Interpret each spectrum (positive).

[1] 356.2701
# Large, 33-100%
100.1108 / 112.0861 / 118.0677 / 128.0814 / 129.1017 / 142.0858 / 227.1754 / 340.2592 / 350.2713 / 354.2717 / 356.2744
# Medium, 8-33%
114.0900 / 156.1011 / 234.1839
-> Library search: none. Formula: undetermined. Fragments with one fitting formula: 100.1108 C6H14N+. Eluted at 323 s.

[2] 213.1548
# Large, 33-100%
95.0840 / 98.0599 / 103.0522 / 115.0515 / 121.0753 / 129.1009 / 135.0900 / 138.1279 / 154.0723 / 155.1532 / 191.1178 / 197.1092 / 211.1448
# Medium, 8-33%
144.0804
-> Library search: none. Formula: undetermined. Fragments with one fitting formula: 138.1279 C9H16N+. Eluted at 325 s.

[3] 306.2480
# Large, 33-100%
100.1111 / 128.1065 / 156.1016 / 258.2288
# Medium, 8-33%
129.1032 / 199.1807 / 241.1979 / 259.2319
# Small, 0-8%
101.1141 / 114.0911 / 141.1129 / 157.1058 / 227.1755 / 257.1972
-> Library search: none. Formula: undetermined. Fragments with one fitting formula: 100.1111 C6H14N+. Eluted at 327 s.

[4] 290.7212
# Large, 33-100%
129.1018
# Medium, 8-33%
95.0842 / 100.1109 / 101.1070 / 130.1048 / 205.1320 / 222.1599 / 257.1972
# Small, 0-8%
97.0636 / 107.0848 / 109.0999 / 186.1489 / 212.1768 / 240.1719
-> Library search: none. Formula: undetermined. Eluted at 328 s.

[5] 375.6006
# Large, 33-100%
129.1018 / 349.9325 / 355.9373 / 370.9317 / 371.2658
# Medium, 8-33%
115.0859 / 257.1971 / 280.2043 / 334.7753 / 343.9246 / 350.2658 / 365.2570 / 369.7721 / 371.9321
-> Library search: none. Formula: undetermined. Fragments with one fitting formula: 115.0859 C5H11N2O+. Eluted at 329 s.

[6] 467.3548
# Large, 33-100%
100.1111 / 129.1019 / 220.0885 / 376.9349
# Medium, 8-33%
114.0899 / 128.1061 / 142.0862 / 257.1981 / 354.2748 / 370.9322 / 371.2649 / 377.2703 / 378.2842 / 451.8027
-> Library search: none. Formula: undetermined. Fragments with one fitting formula: 100.1111 C6H14N+. Eluted at 329 s.

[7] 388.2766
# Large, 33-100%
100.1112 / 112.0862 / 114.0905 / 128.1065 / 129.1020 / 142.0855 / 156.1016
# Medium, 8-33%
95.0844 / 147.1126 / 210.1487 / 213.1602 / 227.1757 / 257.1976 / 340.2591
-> Ion C19H38N3O5+, likely [M+H]+ of C19H37N3O5; structure open. A better scan would help confirm this. Confidence 0.76. Eluted at 335 s.
Peak assignments: m/z 95.0844 C7H11+; m/z 100.1112 C6H14N+; m/z 112.0862 C5H10N3+; m/z 114.0905 C6H12NO+; m/z 128.1065 C7H14NO+; m/z 142.0855 C7H12NO2+; m/z 147.1126 C6H15N2O2+; m/z 156.1016 C8H14NO2+; m/z 210.1487 C12H20NO2+; m/z 257.1976 C17H25N2+; m/z 340.2591 C18H34N3O3+
Ranked candidates for C19H37N3O5 [M+H]+: CCCCCC(O)CC(=O)NC(C(=O)NC(CCCCN)C(=O)O)C(C)C (in silico), p=0.14; not listed, p=0.86

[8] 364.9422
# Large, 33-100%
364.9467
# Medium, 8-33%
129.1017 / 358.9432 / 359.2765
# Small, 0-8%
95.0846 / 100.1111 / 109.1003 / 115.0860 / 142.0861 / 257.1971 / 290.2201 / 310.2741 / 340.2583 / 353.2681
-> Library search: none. Formula: undetermined. Fragments with one fitting formula: 115.0860 C5H11N2O+, 100.1111 C6H14N+. Eluted at 337 s.

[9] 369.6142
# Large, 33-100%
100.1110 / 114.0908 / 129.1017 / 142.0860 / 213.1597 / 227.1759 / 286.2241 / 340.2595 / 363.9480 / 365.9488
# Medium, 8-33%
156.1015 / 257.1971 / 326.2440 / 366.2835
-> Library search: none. Formula: undetermined. Fragments with one fitting formula: 100.1110 C6H14N+. Eluted at 337 s.

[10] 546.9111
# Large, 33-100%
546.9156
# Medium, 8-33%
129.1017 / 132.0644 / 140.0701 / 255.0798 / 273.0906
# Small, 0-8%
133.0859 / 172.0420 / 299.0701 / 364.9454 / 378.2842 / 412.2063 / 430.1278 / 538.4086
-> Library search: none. Formula: undetermined. Fragments with one fitting formula: 132.0644 C5H10NO3+. Eluted at 339 s.

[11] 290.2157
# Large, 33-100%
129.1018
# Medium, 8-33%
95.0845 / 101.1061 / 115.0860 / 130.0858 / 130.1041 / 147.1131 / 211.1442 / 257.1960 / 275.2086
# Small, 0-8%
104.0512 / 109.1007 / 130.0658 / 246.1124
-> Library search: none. Formula: undetermined. Fragments with one fitting formula: 115.0860 C5H11N2O+, 101.1061 C5H13N2+. Eluted at 341 s.

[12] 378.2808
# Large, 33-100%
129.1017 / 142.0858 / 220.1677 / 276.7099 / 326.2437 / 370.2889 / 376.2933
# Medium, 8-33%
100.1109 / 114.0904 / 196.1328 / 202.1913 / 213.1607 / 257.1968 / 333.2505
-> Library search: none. Formula: undetermined. Fragments with one fitting formula: 100.1109 C6H14N+. Eluted at 341 s.

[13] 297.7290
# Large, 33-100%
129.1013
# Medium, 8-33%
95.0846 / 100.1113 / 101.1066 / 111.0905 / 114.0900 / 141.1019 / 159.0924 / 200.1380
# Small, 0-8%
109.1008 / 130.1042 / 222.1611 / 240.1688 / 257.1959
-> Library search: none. Formula: undetermined. Eluted at 344 s.

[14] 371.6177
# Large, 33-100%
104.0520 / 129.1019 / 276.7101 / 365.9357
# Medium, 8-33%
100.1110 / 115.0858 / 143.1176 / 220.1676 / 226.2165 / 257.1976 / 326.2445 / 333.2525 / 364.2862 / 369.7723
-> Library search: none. Formula: undetermined. Fragments with one fitting formula: 115.0858 C5H11N2O+, 100.1110 C6H14N+. Eluted at 346 s.

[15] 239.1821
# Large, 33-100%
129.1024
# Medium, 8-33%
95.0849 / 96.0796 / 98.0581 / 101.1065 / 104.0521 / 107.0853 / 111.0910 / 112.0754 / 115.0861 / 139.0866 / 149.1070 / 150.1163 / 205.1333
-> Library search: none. Formula: undetermined. Fragments with one fitting formula: 115.0861 C5H11N2O+, 101.1065 C5H13N2+. Eluted at 347 s.

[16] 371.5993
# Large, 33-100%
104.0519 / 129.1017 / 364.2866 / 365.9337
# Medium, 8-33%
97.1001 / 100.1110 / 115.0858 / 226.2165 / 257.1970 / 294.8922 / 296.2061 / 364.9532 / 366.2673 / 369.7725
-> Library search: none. Formula: undetermined. Fragments with one fitting formula: 115.0858 C5H11N2O+, 100.1110 C6H14N+, 97.1001 C7H13+. Eluted at 348 s.

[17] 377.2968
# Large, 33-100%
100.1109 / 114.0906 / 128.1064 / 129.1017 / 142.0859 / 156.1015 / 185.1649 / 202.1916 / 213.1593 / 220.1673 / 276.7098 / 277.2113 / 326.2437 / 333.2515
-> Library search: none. Formula: undetermined. Fragments with one fitting formula: 100.1109 C6H14N+. Eluted at 349 s.

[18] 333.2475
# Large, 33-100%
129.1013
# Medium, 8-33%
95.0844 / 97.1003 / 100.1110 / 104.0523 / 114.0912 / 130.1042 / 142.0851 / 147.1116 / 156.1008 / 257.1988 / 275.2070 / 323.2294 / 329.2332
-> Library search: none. Formula: undetermined. Fragments with one fitting formula: 100.1110 C6H14N+, 97.1003 C7H13+. Eluted at 349 s.

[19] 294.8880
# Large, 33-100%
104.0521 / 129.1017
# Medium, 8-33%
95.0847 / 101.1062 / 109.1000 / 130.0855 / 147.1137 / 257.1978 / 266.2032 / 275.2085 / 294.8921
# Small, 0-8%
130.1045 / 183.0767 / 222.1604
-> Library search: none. Formula: undetermined. Eluted at 356 s.

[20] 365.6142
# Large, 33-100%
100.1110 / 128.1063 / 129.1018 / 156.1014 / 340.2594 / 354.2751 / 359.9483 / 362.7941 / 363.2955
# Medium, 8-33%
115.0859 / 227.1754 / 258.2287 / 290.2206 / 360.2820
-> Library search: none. Formula: undetermined. Fragments with one fitting formula: 115.0859 C5H11N2O+, 100.1110 C6H14N+. Eluted at 358 s.

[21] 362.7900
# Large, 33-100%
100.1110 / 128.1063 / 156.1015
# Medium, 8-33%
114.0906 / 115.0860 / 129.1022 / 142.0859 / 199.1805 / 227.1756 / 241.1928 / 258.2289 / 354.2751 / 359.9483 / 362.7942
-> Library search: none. Formula: undetermined. Fragments with one fitting formula: 115.0860 C5H11N2O+, 100.1110 C6H14N+. Eluted at 359 s.

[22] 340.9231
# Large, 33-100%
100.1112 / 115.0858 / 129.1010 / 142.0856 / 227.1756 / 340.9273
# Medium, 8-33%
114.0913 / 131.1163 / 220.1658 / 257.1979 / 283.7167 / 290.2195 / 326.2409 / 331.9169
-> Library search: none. Formula: undetermined. Fragments with one fitting formula: 115.0858 C5H11N2O+, 100.1112 C6H14N+. Eluted at 360 s.

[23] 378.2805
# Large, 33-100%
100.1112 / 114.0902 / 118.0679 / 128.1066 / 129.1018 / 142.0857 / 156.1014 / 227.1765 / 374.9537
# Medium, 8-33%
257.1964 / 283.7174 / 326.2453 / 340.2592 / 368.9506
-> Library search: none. Formula: undetermined. Fragments with one fitting formula: 100.1112 C6H14N+. Eluted at 362 s.

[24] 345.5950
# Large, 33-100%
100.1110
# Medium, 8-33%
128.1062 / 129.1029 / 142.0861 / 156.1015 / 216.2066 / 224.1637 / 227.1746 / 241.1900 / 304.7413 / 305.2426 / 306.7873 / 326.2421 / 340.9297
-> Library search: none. Formula: undetermined. Fragments with one fitting formula: 100.1110 C6H14N+. Eluted at 362 s.

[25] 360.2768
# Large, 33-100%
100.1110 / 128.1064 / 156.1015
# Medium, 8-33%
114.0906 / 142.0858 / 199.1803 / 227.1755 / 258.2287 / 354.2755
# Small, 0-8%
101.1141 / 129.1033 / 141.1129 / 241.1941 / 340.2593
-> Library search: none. Formula: undetermined. Fragments with one fitting formula: 100.1110 C6H14N+. Eluted at 363 s.

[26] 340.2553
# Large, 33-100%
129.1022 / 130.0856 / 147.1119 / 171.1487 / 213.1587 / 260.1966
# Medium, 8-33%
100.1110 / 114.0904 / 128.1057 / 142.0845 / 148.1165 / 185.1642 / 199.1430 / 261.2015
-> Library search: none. Formula: undetermined. Fragments with one fitting formula: 100.1110 C6H14N+. Eluted at 366 s.

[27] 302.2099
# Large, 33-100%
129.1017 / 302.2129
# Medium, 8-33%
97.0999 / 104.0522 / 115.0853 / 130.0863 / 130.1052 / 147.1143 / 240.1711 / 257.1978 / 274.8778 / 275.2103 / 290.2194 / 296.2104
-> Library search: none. Formula: undetermined. Fragments with one fitting formula: 97.0999 C7H13+. Eluted at 367 s.

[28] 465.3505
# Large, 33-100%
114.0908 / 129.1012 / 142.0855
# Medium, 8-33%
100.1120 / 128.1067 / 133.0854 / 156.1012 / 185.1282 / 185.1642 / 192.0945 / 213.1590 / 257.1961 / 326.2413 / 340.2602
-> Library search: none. Formula: undetermined. Fragments with one fitting formula: 100.1120 C6H14N+. Eluted at 367 s.

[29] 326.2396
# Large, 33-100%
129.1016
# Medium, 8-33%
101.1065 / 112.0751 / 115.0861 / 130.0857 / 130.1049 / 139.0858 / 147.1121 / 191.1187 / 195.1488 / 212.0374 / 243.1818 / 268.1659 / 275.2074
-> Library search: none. Formula: undetermined. Fragments with one fitting formula: 115.0861 C5H11N2O+, 101.1065 C5H13N2+. Eluted at 368 s.

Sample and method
Species: Photorhabdus or Xenorhabdus
Acquired on: impact
Preparation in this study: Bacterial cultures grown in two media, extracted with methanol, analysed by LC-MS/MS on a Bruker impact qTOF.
This injection: method: Bruker impact qTOF LC-MS/MS; material: bacterial culture extract; extract: methanol
Data set: PhotoXeno Thai screen
Keywords: Thailand, Bacteria, Xenorhabdus, Photorhabdus
